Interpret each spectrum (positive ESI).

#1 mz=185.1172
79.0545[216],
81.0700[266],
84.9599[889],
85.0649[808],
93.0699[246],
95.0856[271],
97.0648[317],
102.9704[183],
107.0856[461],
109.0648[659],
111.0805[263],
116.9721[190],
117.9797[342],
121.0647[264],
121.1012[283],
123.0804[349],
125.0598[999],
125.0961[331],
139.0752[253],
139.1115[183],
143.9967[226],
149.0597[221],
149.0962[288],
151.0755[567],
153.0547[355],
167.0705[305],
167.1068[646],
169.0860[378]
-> Losses from the precursor: H2O to 167.1068, 2 H2O to 149.0962, C2H4O2 to 125.0961, CH2O2 + H2O to 121.1012. Fragments: 167.1068 C10H15O2+, 151.0755 C9H11O2+, 125.0598 C7H9O2+, 109.0648 C7H9O+, 107.0856 C8H11+, 85.0649 C5H9O+. Ion C10H17O3+, likely [M+H]+ of C10H16O3; structure open. Eluted at 1.2 min.

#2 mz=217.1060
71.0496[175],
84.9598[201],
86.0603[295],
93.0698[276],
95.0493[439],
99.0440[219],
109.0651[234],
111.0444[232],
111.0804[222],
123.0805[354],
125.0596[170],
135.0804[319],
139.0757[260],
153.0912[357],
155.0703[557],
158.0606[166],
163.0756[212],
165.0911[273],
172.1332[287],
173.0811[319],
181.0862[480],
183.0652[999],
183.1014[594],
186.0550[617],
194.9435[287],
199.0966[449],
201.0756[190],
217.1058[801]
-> Losses from the precursor: H2O to 199.0966, 2 H2O to 181.0862, 3 H2O to 163.0756, CH2O2 + H2O to 153.0912. Tentative composition C10H17O5+. This scan alone may not settle the call. Eluted at 1.2 min.

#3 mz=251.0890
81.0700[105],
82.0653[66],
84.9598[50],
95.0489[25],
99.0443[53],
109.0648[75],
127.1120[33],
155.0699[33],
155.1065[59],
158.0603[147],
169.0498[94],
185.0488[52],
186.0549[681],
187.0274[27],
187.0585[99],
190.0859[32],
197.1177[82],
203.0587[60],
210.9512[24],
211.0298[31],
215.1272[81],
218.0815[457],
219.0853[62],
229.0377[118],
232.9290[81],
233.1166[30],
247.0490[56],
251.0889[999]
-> Tentative composition C11H16NaO5+. This scan alone may not settle the call. Eluted at 1.2 min.

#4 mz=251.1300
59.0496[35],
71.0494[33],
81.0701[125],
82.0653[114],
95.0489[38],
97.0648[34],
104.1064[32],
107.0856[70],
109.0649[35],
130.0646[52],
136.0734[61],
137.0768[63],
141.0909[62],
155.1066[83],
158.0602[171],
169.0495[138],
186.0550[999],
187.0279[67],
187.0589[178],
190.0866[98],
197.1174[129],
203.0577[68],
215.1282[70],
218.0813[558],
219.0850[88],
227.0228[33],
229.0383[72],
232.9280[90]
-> Low-mass fragments fit 107.0856 C8H11+, 82.0653 C5H8N+, 81.0701 C6H9+. Eluted at 1.1 min.

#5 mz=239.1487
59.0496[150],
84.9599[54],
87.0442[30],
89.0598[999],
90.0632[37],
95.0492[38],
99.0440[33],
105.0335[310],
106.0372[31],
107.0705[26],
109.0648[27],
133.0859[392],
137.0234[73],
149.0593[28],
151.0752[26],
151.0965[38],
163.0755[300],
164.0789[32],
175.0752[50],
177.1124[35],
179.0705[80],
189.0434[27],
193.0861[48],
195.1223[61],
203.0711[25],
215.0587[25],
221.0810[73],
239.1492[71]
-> Peaks explained: 195.1223 C8H19O5+, 133.0859 C6H13O3+, 105.0335 C7H5O+, 89.0598 C4H9O2+, 59.0496 C3H7O+. [M+H]+ of C10H22O6; probably pentaethylene glycol, OCCOCCOCCOCCOCCO or a near isomer. Likely class: Organooxygen compounds. Eluted at 1.2 min.
Chance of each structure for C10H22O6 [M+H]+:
pentaethylene glycol, OCCOCCOCCOCCOCCO 0.44
something else 0.56

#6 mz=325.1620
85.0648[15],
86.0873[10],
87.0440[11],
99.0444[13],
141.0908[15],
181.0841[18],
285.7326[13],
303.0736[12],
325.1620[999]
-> Fragment formulas: 181.0841 C8H14NaO3+, 141.0908 C8H13O2+, 99.0444 C5H7O2+, 87.0440 C4H7O2+, 85.0648 C5H9O+. Tentative composition C15H26NaO6+. Eluted at 1.2 min.

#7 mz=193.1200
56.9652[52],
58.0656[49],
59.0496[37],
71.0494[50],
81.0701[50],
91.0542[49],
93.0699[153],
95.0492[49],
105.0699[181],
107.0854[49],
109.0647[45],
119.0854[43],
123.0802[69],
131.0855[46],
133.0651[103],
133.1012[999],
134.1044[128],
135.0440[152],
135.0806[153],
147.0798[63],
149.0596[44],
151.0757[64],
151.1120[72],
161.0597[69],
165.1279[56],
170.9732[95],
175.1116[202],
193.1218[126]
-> Peaks explained: 175.1116 C12H15O+, 133.1012 C10H13+. Ion C12H17O2+, likely [M+H]+ of C12H16O2; structure open. Eluted at 1.1 min.

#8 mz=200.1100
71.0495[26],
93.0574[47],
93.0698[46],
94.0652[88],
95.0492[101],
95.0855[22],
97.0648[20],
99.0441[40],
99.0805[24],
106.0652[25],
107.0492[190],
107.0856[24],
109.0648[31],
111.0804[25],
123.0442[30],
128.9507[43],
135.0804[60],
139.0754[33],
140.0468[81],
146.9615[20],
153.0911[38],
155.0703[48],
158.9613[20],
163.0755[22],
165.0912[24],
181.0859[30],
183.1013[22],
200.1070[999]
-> Tentative formulas, best first: C10H18NOS+ 0.70. If C10H18NOS+: fragments: 107.0492 C7H7O+, 95.0492 C6H7O+, 94.0652 C6H8N+. Eluted at 1.1 min.

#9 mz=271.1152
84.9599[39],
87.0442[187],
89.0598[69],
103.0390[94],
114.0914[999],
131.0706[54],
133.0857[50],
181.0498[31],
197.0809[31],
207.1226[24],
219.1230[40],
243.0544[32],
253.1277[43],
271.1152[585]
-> Tentative composition C11H20NaO6+. This scan alone may not settle the call. Some main peaks are unassigned, so the spectrum may be mixed. Eluted at 1.1 min.

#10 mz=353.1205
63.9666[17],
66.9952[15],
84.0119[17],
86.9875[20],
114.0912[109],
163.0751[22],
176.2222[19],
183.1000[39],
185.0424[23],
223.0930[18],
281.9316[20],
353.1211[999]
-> Tentative composition C15H22NaO8+. This scan alone may not settle the call. Eluted at 1.1 min.

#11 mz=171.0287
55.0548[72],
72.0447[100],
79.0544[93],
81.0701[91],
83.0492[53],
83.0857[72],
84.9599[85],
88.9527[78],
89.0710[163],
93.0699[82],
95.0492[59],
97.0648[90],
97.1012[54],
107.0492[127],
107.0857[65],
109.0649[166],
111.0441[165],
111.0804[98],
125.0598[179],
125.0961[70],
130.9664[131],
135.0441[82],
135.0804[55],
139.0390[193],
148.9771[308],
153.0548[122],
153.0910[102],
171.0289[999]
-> Tentative composition C7H7O5+. This scan alone may not settle the call. Eluted at 1.1 min.

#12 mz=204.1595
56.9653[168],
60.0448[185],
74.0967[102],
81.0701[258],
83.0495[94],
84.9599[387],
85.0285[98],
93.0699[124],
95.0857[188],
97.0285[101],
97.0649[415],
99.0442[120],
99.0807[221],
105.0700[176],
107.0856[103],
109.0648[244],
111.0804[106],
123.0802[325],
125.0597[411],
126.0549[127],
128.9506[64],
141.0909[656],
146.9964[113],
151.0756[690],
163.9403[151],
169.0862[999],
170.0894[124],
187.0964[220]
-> Tentative composition C10H22NO3+. Eluted at 1.2 min.

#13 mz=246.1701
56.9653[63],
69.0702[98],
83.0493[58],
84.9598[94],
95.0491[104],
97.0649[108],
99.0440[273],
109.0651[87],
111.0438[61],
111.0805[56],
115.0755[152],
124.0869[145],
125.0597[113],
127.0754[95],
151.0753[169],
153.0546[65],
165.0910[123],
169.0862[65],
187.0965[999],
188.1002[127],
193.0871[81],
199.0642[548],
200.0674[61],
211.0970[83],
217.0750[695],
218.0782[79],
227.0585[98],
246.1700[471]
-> Losses from the precursor: C3H9N to 187.0965. Fragment formulas: 187.0965 C9H15O4+, 151.0753 C9H11O2+, 115.0755 C6H11O2+, 99.0440 C5H7O2+. Ion C12H24NO4+, likely [M]+ of C12H24NO4; structure open. Eluted at 1.1 min.
Chance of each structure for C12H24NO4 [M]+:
2-(6-carboxyhexanoyloxy)ethyl-trimethylazanium, C[N+](C)(C)CCOC(=O)CCCCCC(=O)O (in silico) 0.12
something else 0.88

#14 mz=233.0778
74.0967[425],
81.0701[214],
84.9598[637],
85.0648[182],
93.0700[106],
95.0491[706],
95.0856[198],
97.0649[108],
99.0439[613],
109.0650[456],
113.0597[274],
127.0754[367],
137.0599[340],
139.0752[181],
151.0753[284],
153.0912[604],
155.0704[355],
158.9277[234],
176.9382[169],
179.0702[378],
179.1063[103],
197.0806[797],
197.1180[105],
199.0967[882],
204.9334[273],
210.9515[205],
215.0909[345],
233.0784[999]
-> Fragment formulas: 197.0806 C10H13O4+, 153.0912 C9H13O2+, 99.0439 C5H7O2+, 95.0491 C6H7O+. Ion C11H14NaO4+, likely [M+Na]+ of C11H14O4; structure open. Eluted at 1.2 min.

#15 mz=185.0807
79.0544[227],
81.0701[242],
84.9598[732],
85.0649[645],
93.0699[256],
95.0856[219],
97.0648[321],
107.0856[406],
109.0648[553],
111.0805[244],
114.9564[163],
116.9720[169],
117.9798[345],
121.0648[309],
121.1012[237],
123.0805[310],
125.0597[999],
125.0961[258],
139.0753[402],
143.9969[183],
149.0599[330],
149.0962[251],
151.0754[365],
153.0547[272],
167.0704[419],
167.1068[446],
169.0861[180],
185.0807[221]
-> Losses from the precursor: H2O to 167.0704, 2 H2O to 149.0599, CH2O2 to 139.0753, C2H4O2 to 125.0597. Fragments: 167.0704 C9H11O3+, 125.0597 C7H9O2+, 109.0648 C7H9O+, 85.0649 C5H9O+. Ion C9H13O4+, likely [M+H]+ of C9H12O4; structure open. Eluted at 1.1 min.

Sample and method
Source: Homo sapiens
Mass spectrometer: Q Exactive
Study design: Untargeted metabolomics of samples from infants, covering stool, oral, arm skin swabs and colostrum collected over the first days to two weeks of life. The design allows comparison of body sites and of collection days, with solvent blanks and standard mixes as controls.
Time: day 12
Extract: ethanol-water (9:1)
Method: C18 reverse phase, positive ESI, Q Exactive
Material: arm skin swab
MassIVE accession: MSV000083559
